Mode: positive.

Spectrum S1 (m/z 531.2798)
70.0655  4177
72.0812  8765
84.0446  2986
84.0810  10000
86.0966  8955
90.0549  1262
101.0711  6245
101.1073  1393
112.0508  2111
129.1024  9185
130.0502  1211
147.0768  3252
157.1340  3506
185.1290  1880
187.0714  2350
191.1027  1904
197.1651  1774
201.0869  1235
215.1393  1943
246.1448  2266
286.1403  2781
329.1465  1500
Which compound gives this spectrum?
Fragments with one fitting formula: 157.1340 C8H17N2O+, 147.0768 C5H11N2O3+, 130.0502 C5H8NO3+, 112.0508 C4H6N3O+, 101.1073 C5H13N2+, 101.0711 C4H9N2O+, 90.0549 C3H8NO2+, 86.0966 C5H12N+, 84.0810 C5H10N+, 84.0446 C4H6NO+, 72.0812 C4H10N+, 70.0655 C4H8N+. Commonly read as 86.0966 (leucine or isoleucine immonium), 84.0810 (lysine or pipecolate immonium), 84.0446 (glutamate or glutamine fragment), though other structures fit. Retention time: 0.6 min.

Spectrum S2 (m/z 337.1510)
60.0449  574 [C2H6NO+]
70.0655  1903 [C4H8N+]
72.0812  1680 [C4H10N+]
74.0604  267
76.0398  798 [C2H6NO2+]
84.0447  620 [C4H6NO+]
84.0810  1418 [C5H10N+]
86.0966  3171 [C5H12N+]
102.0552  687 [C4H8NO2+]
110.0714  832 [C5H8N3+]
120.0810  10000 [C8H10N+]
127.0503  649 [C5H7N2O2+]
129.1024  853
130.0863  627 [C6H12NO2+]
133.0610  1398 [C4H9N2O3+]
136.0758  499 [C8H10NO+]
147.1130  262
172.0731  265
177.1025  9092 [C10H13N2O+]
178.1059  442
205.0978  1470 [C11H13N2O2+]
217.0975  529 [C12H13N2O2+]
Identity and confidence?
Tentatively NCC(=O)NC(Cc1ccccc1)C(=O)NCC(=O)NCC(=O)O or a related isomer (C15H20N4O5, [M+H]+). Retention time: 0.7 min.
Possible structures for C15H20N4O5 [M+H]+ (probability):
- NCC(=O)NC(Cc1ccccc1)C(=O)NCC(=O)NCC(=O)O, p=0.51
- not listed, p=0.49

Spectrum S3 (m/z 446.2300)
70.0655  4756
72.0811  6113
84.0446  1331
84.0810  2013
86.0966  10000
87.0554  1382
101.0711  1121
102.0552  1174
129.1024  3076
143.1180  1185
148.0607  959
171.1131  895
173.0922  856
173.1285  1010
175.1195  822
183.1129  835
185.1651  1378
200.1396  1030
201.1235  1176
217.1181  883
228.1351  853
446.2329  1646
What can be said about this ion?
Fragments with one fitting formula: 173.0922 C7H13N2O3+, 171.1131 C8H15N2O2+, 143.1180 C7H15N2O+, 102.0552 C4H8NO2+, 101.0711 C4H9N2O+, 87.0554 C3H7N2O+, 86.0966 C5H12N+, 84.0810 C5H10N+, 84.0446 C4H6NO+, 72.0811 C4H10N+, 70.0655 C4H8N+. Commonly read as 86.0966 (leucine or isoleucine immonium), 84.0810 (lysine or pipecolate immonium), 70.0655 (proline immonium), though other structures fit. Retention time: 0.6 min.

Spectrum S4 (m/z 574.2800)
70.0656  6460 [C4H8N+]
72.0812  4778 [C4H10N+]
84.0447  2028 [C4H6NO+]
84.0809  3120 [C5H10N+]
86.0966  10000 [C5H12N+]
101.0712  2051 [C4H9N2O+]
102.0552  1486 [C4H8NO2+]
126.0918  3098 [C7H12NO+]
129.1024  3264
130.0502  1575 [C5H8NO3+]
133.0612  3030 [C4H9N2O3+]
141.0658  1324 [C6H9N2O2+]
147.0770  2155 [C5H11N2O3+]
157.1338  2639 [C8H17N2O+]
185.1292  2303 [C9H17N2O2+]
186.1244  1353 [C8H16N3O2+]
187.0717  6626 [C7H11N2O4+]
204.0987  1525
213.0871  1606 [C9H13N2O4+]
258.1089  7837 [C10H16N3O5+]
329.1475  1865
371.1934  1868
Annotation?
Tentative composition C23H40N7O10+. This ion alone may not settle the call. Retention time: 0.6 min.

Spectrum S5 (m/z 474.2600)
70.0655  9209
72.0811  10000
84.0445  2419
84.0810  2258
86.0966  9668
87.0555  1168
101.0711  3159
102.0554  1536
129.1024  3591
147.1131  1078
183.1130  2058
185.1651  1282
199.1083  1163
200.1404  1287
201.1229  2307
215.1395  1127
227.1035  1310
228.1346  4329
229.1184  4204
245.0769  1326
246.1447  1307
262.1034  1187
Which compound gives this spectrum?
Tentative formulas, best first: C25H36N3O6+ (score 0.42, explains 100%). Fragments with one fitting formula: 147.1131 C6H15N2O2+, 102.0554 C4H8NO2+, 101.0711 C4H9N2O+, 87.0555 C3H7N2O+, 86.0966 C5H12N+, 84.0810 C5H10N+, 84.0445 C4H6NO+, 72.0811 C4H10N+, 70.0655 C4H8N+. Commonly read as 86.0966 (leucine or isoleucine immonium), 84.0810 (lysine or pipecolate immonium), 84.0445 (glutamate or glutamine fragment), though other structures fit. Retention time: 0.7 min.

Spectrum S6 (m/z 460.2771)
70.0655  4421 [C4H8N+]
72.0812  7212 [C4H10N+]
74.0604  1139 [C3H8NO+]
84.0446  2598 [C4H6NO+]
84.0811  2333 [C5H10N+]
86.0966  10000 [C5H12N+]
101.0711  2620 [C4H9N2O+]
102.0552  1052 [C4H8NO2+]
120.0656  1122 [C4H10NO3+]
129.0661  978 [C5H9N2O2+]
129.1024  3135
185.1652  2064 [C10H21N2O+]
201.0874  1327 [C8H13N2O4+]
213.0877  1093 [C9H13N2O4+]
213.1603  961 [C11H21N2O2+]
215.1394  1025 [C10H19N2O3+]
217.1185  1143 [C9H17N2O4+]
229.1189  977 [C10H17N2O4+]
230.1132  2114 [C9H16N3O4+]
231.0982  1965 [C9H15N2O5+]
234.1086  1055 [C8H16N3O5+]
248.1248  1272 [C9H18N3O5+]
Identity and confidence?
Tentative composition C20H38N5O7+. This scan alone may not settle the call. Retention time: 0.6 min.

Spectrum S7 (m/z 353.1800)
70.0655  3376 [C4H8N+]
72.0812  3425 [C4H10N+]
84.0447  2035 [C4H6NO+]
84.0811  3098 [C5H10N+]
86.0966  8462 [C5H12N+]
87.0555  602 [C3H7N2O+]
110.0716  4312 [C5H8N3+]
120.0810  5151 [C8H10N+]
121.0839  559
129.1028  2512
136.0760  1812 [C8H10NO+]
142.0479  1517 [C4H9NNaO3+]
155.0432  1742 [C4H8N2NaO3+]
156.0773  1771 [C6H10N3O2+]
169.0592  1276 [C5H10N2NaO3+]
177.1026  615 [C10H13N2O+]
191.1188  656 [C11H15N2O+]
207.1127  1112 [C11H15N2O2+]
240.0961  4385 [C8H15N3NaO4+]
254.1118  4299 [C9H17N3NaO4+]
282.1428  2178 [C11H21N3NaO4+]
353.1808  10000 [precursor]
What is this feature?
Likely formula C14H26N4O5 ([M+Na]+, ion C14H26N4NaO5+). This ion alone may not settle the call. Retention time: 0.7 min.

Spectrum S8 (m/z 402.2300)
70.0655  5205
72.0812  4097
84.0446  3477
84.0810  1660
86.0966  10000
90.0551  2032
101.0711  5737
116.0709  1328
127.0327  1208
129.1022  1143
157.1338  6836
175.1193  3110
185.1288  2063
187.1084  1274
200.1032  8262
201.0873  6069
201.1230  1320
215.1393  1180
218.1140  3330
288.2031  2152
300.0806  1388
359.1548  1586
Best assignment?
Fragments with one fitting formula: 157.1338 C8H17N2O+, 116.0709 C5H10NO2+, 101.0711 C4H9N2O+, 90.0551 C3H8NO2+, 86.0966 C5H12N+, 84.0810 C5H10N+, 84.0446 C4H6NO+, 72.0812 C4H10N+, 70.0655 C4H8N+. Commonly read as 86.0966 (leucine or isoleucine immonium), 84.0810 (lysine or pipecolate immonium), 84.0446 (glutamate or glutamine fragment), though other structures fit. Retention time: 0.6 min.

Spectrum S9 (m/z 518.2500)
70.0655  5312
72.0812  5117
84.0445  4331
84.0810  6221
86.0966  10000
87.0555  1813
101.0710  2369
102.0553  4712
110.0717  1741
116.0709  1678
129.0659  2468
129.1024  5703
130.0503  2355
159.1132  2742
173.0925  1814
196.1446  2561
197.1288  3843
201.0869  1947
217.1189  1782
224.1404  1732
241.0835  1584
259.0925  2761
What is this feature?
Tentative formulas, best first: C26H36N3O8+ (score 0.29, explains 100%). Fragments with one fitting formula: 173.0925 C7H13N2O3+, 159.1132 C7H15N2O2+, 130.0503 C5H8NO3+, 129.0659 C5H9N2O2+, 116.0709 C5H10NO2+, 102.0553 C4H8NO2+, 101.0710 C4H9N2O+, 87.0555 C3H7N2O+, 86.0966 C5H12N+, 84.0810 C5H10N+, 84.0445 C4H6NO+, 72.0812 C4H10N+, 70.0655 C4H8N+. Commonly read as 86.0966 (leucine or isoleucine immonium), 84.0810 (lysine or pipecolate immonium), 84.0445 (glutamate or glutamine fragment), though other structures fit. Retention time: 0.6 min.

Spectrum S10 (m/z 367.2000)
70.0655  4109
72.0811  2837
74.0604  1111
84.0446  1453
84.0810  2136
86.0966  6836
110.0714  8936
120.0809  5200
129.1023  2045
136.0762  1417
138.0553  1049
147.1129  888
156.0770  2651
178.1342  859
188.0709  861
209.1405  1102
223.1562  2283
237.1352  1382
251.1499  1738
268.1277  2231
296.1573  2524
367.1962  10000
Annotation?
Fragments with one fitting formula: 156.0770 C6H10N3O2+, 147.1129 C6H15N2O2+, 138.0553 C7H8NO2+, 136.0762 C8H10NO+, 120.0809 C8H10N+, 110.0714 C5H8N3+, 86.0966 C5H12N+, 84.0810 C5H10N+, 84.0446 C4H6NO+, 74.0604 C3H8NO+, 72.0811 C4H10N+, 70.0655 C4H8N+. Commonly read as 136.0762 (tyrosine immonium), 120.0809 (phenylalanine immonium), 110.0714 (histidine immonium), though other structures fit. Retention time: 0.7 min.

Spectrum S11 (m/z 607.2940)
70.0655  3157 [C4H8N+]
72.0812  1864 [C4H10N+]
74.0604  2239 [C3H8NO+]
84.0447  906 [C4H6NO+]
84.0811  854 [C5H10N+]
86.0966  5688 [C5H12N+]
102.0553  4199 [C4H8NO2+]
104.0529  743
110.0712  676 [C5H8N3+]
129.1024  2795
143.1181  10000 [C7H15N2O+]
147.1129  767 [C6H15N2O2+]
159.0765  663 [C6H11N2O3+]
171.0765  1744 [C7H11N2O3+]
171.1129  4253 [C8H15N2O2+]
185.0919  2014 [C8H13N2O3+]
189.0871  1566 [C7H13N2O4+]
199.0710  750 [C8H11N2O4+]
203.1024  971 [C8H15N2O4+]
237.1237  2688 [C12H17N2O3+]
244.1654  2891 [C11H22N3O3+]
272.1240  1779 [C11H18N3O5+]
What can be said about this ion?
Tentative composition C24H43N6O12+. This ion alone may not settle the call. Retention time: 0.7 min.

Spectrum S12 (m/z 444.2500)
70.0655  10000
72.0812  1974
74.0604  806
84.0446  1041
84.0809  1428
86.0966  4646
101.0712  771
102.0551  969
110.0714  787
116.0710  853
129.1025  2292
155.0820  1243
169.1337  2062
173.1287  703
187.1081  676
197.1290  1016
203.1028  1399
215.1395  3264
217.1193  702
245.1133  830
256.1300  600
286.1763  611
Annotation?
Tentative formulas, best first: C24H34N3O5+ (score 0.41, explains 100%). Fragments with one fitting formula: 173.1287 C8H17N2O2+, 169.1337 C9H17N2O+, 155.0820 C7H11N2O2+, 116.0710 C5H10NO2+, 110.0714 C5H8N3+, 102.0551 C4H8NO2+, 101.0712 C4H9N2O+, 86.0966 C5H12N+, 84.0809 C5H10N+, 84.0446 C4H6NO+, 74.0604 C3H8NO+, 72.0812 C4H10N+, 70.0655 C4H8N+. Commonly read as 86.0966 (leucine or isoleucine immonium), 70.0655 (proline immonium), though other structures fit. Retention time: 0.6 min.

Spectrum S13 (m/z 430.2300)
70.0655  10000 [C4H8N+]
72.0812  3157 [C4H10N+]
74.0604  889 [C3H8NO+]
84.0445  1321 [C4H6NO+]
84.0811  2395 [C5H10N+]
86.0967  8047 [C5H12N+]
101.0709  1327 [C4H9N2O+]
110.0713  1548 [C5H8N3+]
116.0708  985 [C5H10NO2+]
127.0869  2472 [C6H11N2O+]
129.1024  2683
147.1131  778 [C6H15N2O2+]
155.0817  3752 [C7H11N2O2+]
183.1496  938 [C10H19N2O+]
185.0930  811 [C8H13N2O3+]
185.1650  884 [C10H21N2O+]
187.1081  1176 [C8H15N2O3+]
200.1032  1353 [C8H14N3O3+]
200.1403  839 [C9H18N3O2+]
201.0876  925 [C8H13N2O4+]
215.1393  2815 [C10H19N2O3+]
267.1457  1068 [C12H19N4O3+]
Annotation?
Tentative composition C18H32N5O7+. Retention time: 0.7 min.

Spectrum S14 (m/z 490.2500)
70.0656  3579 [C4H8N+]
72.0811  3665 [C4H10N+]
84.0446  2839 [C4H6NO+]
84.0810  3472 [C5H10N+]
86.0966  10000 [C5H12N+]
101.0710  1949 [C4H9N2O+]
102.0550  2883 [C4H8NO2+]
104.0529  1853
110.0715  1384 [C5H8N3+]
120.0656  1460 [C4H10NO3+]
129.0659  1182 [C5H9N2O2+]
129.1023  3145
130.0500  1338 [C5H8NO3+]
143.1182  1077 [C7H15N2O+]
147.1129  1500 [C6H15N2O2+]
157.1340  2166 [C8H17N2O+]
187.0720  1586 [C7H11N2O4+]
187.1077  1241 [C8H15N2O3+]
197.1289  1140 [C10H17N2O2+]
204.0980  1099 [C7H14N3O4+]
230.1145  1070 [C9H16N3O4+]
231.0981  1608 [C9H15N2O5+]
Annotation?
Tentative composition C20H36N5O9+. This scan alone may not settle the call. Retention time: 0.6 min.

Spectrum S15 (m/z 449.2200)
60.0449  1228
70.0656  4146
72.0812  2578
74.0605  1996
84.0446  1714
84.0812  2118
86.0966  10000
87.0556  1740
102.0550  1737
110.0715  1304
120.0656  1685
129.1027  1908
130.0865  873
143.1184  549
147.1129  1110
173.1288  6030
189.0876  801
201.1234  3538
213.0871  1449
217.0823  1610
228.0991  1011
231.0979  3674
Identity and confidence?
Tentative formulas, best first: C22H30FN4O5+ (score 0.83, explains 100%). The first would be C22H29FN4O5 as [M+H]+. Assuming C22H30FN4O5+: fragments: 231.0979 C9H15N2O5+, 217.0823 C8H13N2O5+, 213.0871 C9H13N2O4+, 201.1234 C9H17N2O3+, 189.0876 C7H13N2O4+, 173.1288 C8H17N2O2+, 147.1129 C6H15N2O2+, 143.1184 C7H15N2O+, 130.0865 C6H12NO2+, 120.0656 C4H10NO3+, 110.0715 C5H8N3+, 102.0550 C4H8NO2+, 87.0556 C3H7N2O+, 86.0966 C5H12N+, 84.0812 C5H10N+, 84.0446 C4H6NO+, 74.0605 C3H8NO+, 72.0812 C4H10N+, 70.0656 C4H8N+, 60.0449 C2H6NO+. Retention time: 0.7 min.

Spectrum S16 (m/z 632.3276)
70.0655  6831 [C4H8N+]
72.0812  1588 [C4H10N+]
74.0603  1234 [C3H8NO+]
83.0607  1263 [C4H7N2+]
84.0448  2065 [C4H6NO+]
84.0809  1584 [C5H10N+]
86.0965  1749 [C5H12N+]
101.0711  3706 [C4H9N2O+]
129.1025  1528
143.0816  1473 [C6H11N2O2+]
155.1181  916 [C8H15N2O+]
171.0768  1683 [C7H11N2O3+]
182.1290  4871 [C9H16N3O+]
183.1131  5801 [C9H15N2O2+]
199.1081  1335 [C9H15N2O3+]
200.1397  4866 [C9H18N3O2+]
210.1245  1316 [C10H16N3O2+]
211.1083  968 [C10H15N2O3+]
217.1189  10000 [C9H17N2O4+]
228.1348  2050 [C10H18N3O3+]
297.1561  1077
398.2044  2637
What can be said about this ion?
Likely formula C26H45N7O11 ([M+H]+, ion C26H46N7O11+). Retention time: 0.6 min.
Possible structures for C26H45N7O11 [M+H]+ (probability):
- CC(C)C(NC(=O)C(N)CCC(N)=O)C(=O)NC(CO)C(=O)NC(C(=O)N1CCCC1C(=O)NC(C(=O)O)C(C)O)C(C)O (in silico), p=0.15
- not listed, p=0.85

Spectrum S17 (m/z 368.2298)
70.0655  3386 [C4H8N+]
72.0812  1450 [C4H10N+]
74.0605  816 [C3H8NO+]
84.0445  886 [C4H6NO+]
84.0810  1687 [C5H10N+]
86.0966  3108 [C5H12N+]
88.0394  920 [C3H6NO2+]
102.0551  609 [C4H8NO2+]
110.0715  10000 [C5H8N3+]
120.0809  1699 [C8H10N+]
129.1026  1219
136.0761  1219 [C8H10NO+]
138.0663  629 [C6H8N3O+]
145.0976  611 [C6H13N2O2+]
156.0771  4788 [C6H10N3O2+]
178.1344  1030 [C10H16N3+]
207.1136  1329 [C11H15N2O2+]
209.1400  1444 [C10H17N4O+]
223.1558  3352 [C11H19N4O+]
237.1351  1271 [C11H17N4O2+]
251.1503  2256 [C12H19N4O2+]
368.2324  1192 [precursor]
Best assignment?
Tentatively CC(C)CC(N)C(=O)NC(Cc1cnc[nH]1)C(=O)NC(C(=O)O)C(C)C or a related isomer (C17H29N5O4, [M+H]+). Retention time: 0.6 min.

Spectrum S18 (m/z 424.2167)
70.0656  2484 [C4H8N+]
72.0810  1530 [C4H10N+]
84.0446  1479 [C4H6NO+]
84.0810  2412 [C5H10N+]
86.0967  2402 [C5H12N+]
110.0714  3833 [C5H8N3+]
120.0810  6001 [C8H10N+]
121.0843  855
129.1024  1951
130.0502  1349 [C5H8NO3+]
136.0760  2307 [C8H10NO+]
147.0767  2058 [C5H11N2O3+]
151.0480  1037 [C5H8N2NaO2+]
152.0323  990 [C5H7NNaO3+]
156.0773  1885 [C6H10N3O2+]
165.1025  1582 [C9H13N2O+]
169.0588  1791 [C5H10N2NaO3+]
249.1604  826 [C14H21N2O2+]
308.1571  995
336.1548  1038
353.1804  6602 [C14H26N4NaO5+]
424.2176  10000 [precursor]
Annotation?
Likely formula C17H31N5O6 ([M+Na]+, ion C17H31N5NaO6+). This scan alone may not settle the call. Retention time: 0.6 min.
Possible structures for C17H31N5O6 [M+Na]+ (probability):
- CCC(C)C(NC(=O)C(C)NC(=O)C(N)CCC(N)=O)C(=O)NC(C)C(=O)O (in silico), p=0.12
- CC(C)CC(NC(=O)C(C)NC(=O)C(N)CCC(N)=O)C(=O)NC(C)C(=O)O (in silico), p=0.04
- not listed, p=0.84

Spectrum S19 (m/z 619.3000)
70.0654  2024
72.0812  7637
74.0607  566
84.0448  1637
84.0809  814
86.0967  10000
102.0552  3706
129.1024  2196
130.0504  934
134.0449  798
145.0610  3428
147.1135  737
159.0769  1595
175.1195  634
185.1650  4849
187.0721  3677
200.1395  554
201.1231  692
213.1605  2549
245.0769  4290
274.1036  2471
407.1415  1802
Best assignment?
Fragments with one fitting formula: 159.0769 C6H11N2O3+, 145.0610 C5H9N2O3+, 130.0504 C5H8NO3+, 102.0552 C4H8NO2+, 86.0967 C5H12N+, 84.0809 C5H10N+, 84.0448 C4H6NO+, 74.0607 C3H8NO+, 72.0812 C4H10N+, 70.0654 C4H8N+. Commonly read as 86.0967 (leucine or isoleucine immonium), 84.0448 (glutamate or glutamine fragment), 70.0654 (proline immonium), though other structures fit. Retention time: 0.7 min.

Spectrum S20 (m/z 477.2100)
70.0655  6309 [C4H8N+]
72.0812  4192 [C4H10N+]
74.0605  1478 [C3H8NO+]
84.0448  1777 [C4H6NO+]
84.0810  2286 [C5H10N+]
86.0966  10000 [C5H12N+]
101.0708  912 [C4H9N2O+]
102.0552  2893 [C4H8NO2+]
110.0715  1914 [C5H8N3+]
120.0812  4045 [C8H10N+]
129.1022  2062
148.0607  701 [C5H10NO4+]
159.0764  813 [C6H11N2O3+]
165.1030  895 [C9H13N2O+]
173.1284  1871 [C8H17N2O2+]
200.1397  1838 [C9H18N3O2+]
201.1234  4182 [C9H17N2O3+]
203.1026  4053 [C8H15N2O4+]
217.0823  915 [C8H13N2O5+]
231.0983  2489
240.1331  650
477.2132  861 [precursor]
Which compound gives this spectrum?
Tentative composition C18H33N6O7S+. This scan alone may not settle the call. Retention time: 0.7 min.

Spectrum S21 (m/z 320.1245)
70.0655  3042 [C4H8N+]
72.0812  1151 [C4H10N+]
74.0604  1708 [C3H8NO+]
84.0445  933 [C4H6NO+]
84.0810  1433 [C5H10N+]
86.0967  4084 [C5H12N+]
88.0395  955 [C3H6NO2+]
98.0601  1160 [C5H8NO+]
110.0714  1639 [C5H8N3+]
116.0708  3640 [C5H10NO2+]
120.0810  1567 [C8H10N+]
129.1025  920
130.0654  2878 [C9H8N+]
132.0811  2277 [C9H10N+]
132.1021  1191
143.0817  2258 [C6H11N2O2+]
144.0811  4634 [C10H10N+]
159.0920  10000 [C10H11N2+]
161.0924  2273 [C6H13N2O3+]
170.0603  3171 [C11H8NO+]
189.0874  2260 [C7H13N2O4+]
303.0976  5425 [C15H15N2O5+]
Best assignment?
Likely Tryptophyl-Aspartate, NC(Cc1c[nH]c2ccccc12)C(=O)NC(CC(=O)O)C(=O)O or a close isomer (C15H17N3O5, [M+H]+). Retention time: 0.7 min.
Possible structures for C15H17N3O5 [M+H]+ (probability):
- Tryptophyl-Aspartate, NC(Cc1c[nH]c2ccccc12)C(=O)NC(CC(=O)O)C(=O)O, p=0.71
- not listed, p=0.29

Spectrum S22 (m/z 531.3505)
70.0655  4812 [C4H8N+]
72.0810  3892 [C4H10N+]
84.0446  2174 [C4H6NO+]
84.0810  10000 [C5H10N+]
86.0966  7939 [C5H12N+]
90.0551  1318 [C3H8NO2+]
101.0712  4597 [C4H9N2O+]
101.1075  1576 [C5H13N2+]
129.1024  9497
147.1131  644 [C6H15N2O2+]
157.1340  1792 [C8H17N2O+]
159.0918  2067 [C10H11N2+]
183.1490  1517 [C10H19N2O+]
185.1293  1361 [C9H17N2O2+]
185.1648  634 [C10H21N2O+]
191.1029  1238 [C7H15N2O4+]
197.1652  1530 [C11H21N2O+]
204.1352  1212 [C8H18N3O3+]
215.1396  2426 [C10H19N2O3+]
228.1710  1008 [C11H22N3O2+]
329.1476  670
341.2551  1304 [C17H33N4O3+]
What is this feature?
Likely formula C24H46N6O7 ([M+H]+, ion C24H47N6O7+). Class: Carboxylic acids and derivatives. Retention time: 0.7 min.

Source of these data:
Source: Mus musculus
Mass spectrometer: Q Exactive
This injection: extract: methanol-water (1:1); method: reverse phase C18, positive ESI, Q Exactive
Project: ABX 3D Mouse Plates 1-16
